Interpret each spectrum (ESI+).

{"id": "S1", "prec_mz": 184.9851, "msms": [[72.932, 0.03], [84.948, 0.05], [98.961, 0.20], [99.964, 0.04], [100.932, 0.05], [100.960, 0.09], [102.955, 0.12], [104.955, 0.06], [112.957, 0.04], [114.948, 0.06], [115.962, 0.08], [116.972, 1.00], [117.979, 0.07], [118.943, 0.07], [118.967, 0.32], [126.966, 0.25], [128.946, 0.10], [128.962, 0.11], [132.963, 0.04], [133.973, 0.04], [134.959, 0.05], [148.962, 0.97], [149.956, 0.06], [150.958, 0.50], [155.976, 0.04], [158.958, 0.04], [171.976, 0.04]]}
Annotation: Likely inorganic or metal-containing ion. Elutes at 13.4 min.

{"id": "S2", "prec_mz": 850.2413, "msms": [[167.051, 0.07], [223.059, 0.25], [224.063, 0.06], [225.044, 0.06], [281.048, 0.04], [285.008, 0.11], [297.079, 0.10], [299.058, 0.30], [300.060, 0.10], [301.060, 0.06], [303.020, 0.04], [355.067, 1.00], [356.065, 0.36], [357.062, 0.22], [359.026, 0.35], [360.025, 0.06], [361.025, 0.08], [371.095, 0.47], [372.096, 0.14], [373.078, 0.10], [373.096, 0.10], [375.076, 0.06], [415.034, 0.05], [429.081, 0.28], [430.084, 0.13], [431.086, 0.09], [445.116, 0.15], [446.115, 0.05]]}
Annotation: Likely siloxane background ion. Elutes at 10.7 min.

{"id": "S3", "prec_mz": 247.1654, "msms": [[107.058, 0.11], [124.063, 0.03], [124.086, 1.00, "C6H10N3+"], [125.089, 0.10], [128.053, 0.03], [132.070, 0.04], [148.087, 0.25, "C8H10N3+ loss of C4H9N3"], [149.067, 0.03], [149.087, 0.03], [150.061, 0.03]]}
Annotation: Ion formula C12H19N6+; adduct and structure open. A better scan would help confirm this. Elutes at 13.4 min.

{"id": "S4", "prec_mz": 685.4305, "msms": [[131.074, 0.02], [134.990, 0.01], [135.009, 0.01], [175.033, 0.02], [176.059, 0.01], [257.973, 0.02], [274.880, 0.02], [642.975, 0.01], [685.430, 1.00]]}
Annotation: Tentative composition C42H63NaO4P+. This ion alone may not settle the call. Elutes at 11.7 min.

{"id": "S5", "prec_mz": 925.5189, "msms": [[191.178, 0.05, "C14H23+"], [211.037, 0.05], [286.159, 0.04], [291.014, 0.05], [337.234, 0.12], [337.273, 1.00, "C21H37O3+"], [338.273, 0.28], [339.263, 0.06, "C17H40O4P+"], [473.263, 0.08], [922.034, 0.11]]}
Annotation: [M+H]+ of C45H82O15P2; a weak lead is CCCCCC=CCC=CCCCCCCCC(=O)OCC(O)COP(=O)(O)OCC(O)COP(=O)(O)OCC(O)COC(=O)CCCCCCCC=CCC=CCCCCC or something close to it. Elutes at 13.3 min.
Structure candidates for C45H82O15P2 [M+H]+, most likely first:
- 0.33 CCCCCC=CCC=CCCCCCCCC(=O)OCC(O)COP(=O)(O)OCC(O)COP(=O)(O)OCC(O)COC(=O)CCCCCCCC=CCC=CCCCCC
- 0.67 something else

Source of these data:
Sample origin: Mus musculus
Acquired on: maXis
Run details: material: ileum; treatment: gavage of Glycocholic acid; extract: methanol-water (7:3); health: healthy; method: C18 reverse phase, ESI positive, maXis Impact HD; background: antibiotic treated (ampicillin, vancomycin, neomycin, metronidazole)
Title: Antibiotic Mice All Tissue
Accession: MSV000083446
